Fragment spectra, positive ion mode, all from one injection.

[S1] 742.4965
59.061 (21), 88.113 (6), 89.061 (16, C4H9O2+), 91.931 (18), 227.201 (100, C14H27O2+), 228.205 (9)
Interpretation: C36H72NO14+; most likely C36H68O14 as [M+NH4]+. No structure assigned. RT = 2.9 min

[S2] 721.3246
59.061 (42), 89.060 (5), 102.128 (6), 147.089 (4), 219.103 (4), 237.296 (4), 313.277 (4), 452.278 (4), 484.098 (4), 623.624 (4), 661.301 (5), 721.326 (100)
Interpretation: By mass alone: 102.128 C6H16N+, 89.060 C4H9O2+, 59.061 C2H7N2+. RT = 4.3 min

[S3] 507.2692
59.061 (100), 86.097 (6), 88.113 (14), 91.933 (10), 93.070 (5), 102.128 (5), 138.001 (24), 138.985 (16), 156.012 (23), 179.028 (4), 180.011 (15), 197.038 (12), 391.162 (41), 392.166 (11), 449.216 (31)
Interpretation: By mass alone: 102.128 C6H16N+, 88.113 C5H14N+, 86.097 C5H12N+, 59.061 C2H7N2+. RT = 5.0 min

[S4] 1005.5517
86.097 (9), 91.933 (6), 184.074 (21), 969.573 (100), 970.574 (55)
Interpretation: Mass differences fit HCl to 969.573. By mass alone: 86.097 C5H12N+. RT = 6.7 min

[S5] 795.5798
60.082 (4, C3H10N+), 86.097 (20, C5H12N+), 125.001 (12, C2H6O4P+), 184.074 (100, C5H15NO4P+), 185.077 (7), 236.149 (5, C10H22NO5+)
Interpretation: Probably PC 33:1;O2, C41H80NO10P, as [M+NH4]+. RT = 9.9 min

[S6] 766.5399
59.061 (8), 86.097 (18, C5H12N+), 88.113 (5, C5H14N+), 113.108 (5), 146.982 (6, C2H5NaO4P+), 184.074 (100), 322.750 (4), 429.013 (4), 766.535 (17, C41H78NNaO8P+ (precursor))
Interpretation: Tentative composition C41H78NNaO8P+. RT = 10.2 min

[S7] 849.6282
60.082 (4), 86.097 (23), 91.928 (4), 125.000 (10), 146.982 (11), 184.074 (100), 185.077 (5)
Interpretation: Tentative composition C49H87NO8P+. RT = 12.0 min

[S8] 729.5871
86.097 (23, C5H12N+), 125.000 (9, C2H6O4P+), 146.982 (12), 184.074 (100, C5H15NO4P+)
Interpretation: C41H82N2O6P+; most likely C41H81N2O6P as [M+H]+. No structure assigned. Class: Sphingolipids. RT = 12.2 min

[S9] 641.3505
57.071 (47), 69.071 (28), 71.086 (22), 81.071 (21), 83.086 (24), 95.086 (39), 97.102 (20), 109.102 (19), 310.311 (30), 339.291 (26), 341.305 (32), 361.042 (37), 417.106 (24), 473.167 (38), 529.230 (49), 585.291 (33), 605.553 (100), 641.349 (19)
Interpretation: Mass differences fit C4H8 to 585.291. By mass alone: 109.102 C8H13+, 97.102 C7H13+, 95.086 C7H11+, 83.086 C6H11+, 81.071 C6H9+, 71.086 C5H11+, 69.071 C5H9+, 57.071 C4H9+. RT = 12.8 min

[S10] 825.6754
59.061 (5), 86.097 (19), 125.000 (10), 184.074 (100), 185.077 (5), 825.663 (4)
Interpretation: By mass alone: 86.097 C5H12N+, 59.061 C2H7N2+. RT = 13.7 min

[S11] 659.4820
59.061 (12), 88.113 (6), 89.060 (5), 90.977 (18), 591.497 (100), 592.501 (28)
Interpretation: By mass alone: 89.060 C4H9O2+, 88.113 C5H14N+, 59.061 C2H7N2+. RT = 13.9 min

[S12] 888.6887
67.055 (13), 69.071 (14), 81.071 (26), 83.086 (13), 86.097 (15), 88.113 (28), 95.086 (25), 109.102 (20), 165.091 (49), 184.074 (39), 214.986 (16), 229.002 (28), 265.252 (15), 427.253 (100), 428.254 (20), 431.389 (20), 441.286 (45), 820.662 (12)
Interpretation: By mass alone: 109.102 C8H13+, 95.086 C7H11+, 88.113 C5H14N+, 86.097 C5H12N+, 83.086 C6H11+, 81.071 C6H9+, 69.071 C5H9+, 67.055 C5H7+. RT = 14.3 min

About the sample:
Source: Homo sapiens
MS platform: Q-Exactive
Preparation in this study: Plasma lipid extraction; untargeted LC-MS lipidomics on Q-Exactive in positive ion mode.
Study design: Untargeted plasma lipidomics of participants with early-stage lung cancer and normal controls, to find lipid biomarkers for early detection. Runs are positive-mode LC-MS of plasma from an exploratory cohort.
Method: positive mode LC-MS, Q-Exactive
Clinical group: early-stage lung cancer
Material: plasma
Data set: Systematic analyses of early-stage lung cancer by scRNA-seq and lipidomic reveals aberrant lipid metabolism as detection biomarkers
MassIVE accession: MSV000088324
